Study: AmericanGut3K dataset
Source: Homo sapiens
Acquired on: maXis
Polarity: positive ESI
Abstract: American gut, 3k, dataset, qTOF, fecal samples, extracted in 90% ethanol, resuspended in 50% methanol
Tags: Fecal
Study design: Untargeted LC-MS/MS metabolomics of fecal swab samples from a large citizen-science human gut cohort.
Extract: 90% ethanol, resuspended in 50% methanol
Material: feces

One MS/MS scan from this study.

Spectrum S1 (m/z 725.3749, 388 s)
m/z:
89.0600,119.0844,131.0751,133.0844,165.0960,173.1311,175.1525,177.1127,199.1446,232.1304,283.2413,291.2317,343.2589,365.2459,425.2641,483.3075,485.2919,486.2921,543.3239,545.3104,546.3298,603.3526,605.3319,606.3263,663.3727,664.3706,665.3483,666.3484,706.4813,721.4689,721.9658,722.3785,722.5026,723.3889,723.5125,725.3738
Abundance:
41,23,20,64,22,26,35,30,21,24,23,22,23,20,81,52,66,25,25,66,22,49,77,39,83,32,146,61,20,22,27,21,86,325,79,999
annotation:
C4H9O2+,C9H11+,-,-,-,C13H17+,-,-,-,-,C21H31+,C19H31O2+,C21H36NaO2+,-,C25H38NaO4+,C28H44NaO5+,C22H45O11+,-,-,C29H46NaO8+,-,-,-,C29H50O13+•,C34H56NaO11+ loss of CH2O3,-,C33H54NaO12+ loss of C2H4O2,-,-,-,-,-,-,-,-,C35H58NaO14+ (precursor)
Annotation: Best ion formula, uncertain: C35H58NaO14+. This scan alone may not settle the call. (p = 0.70)
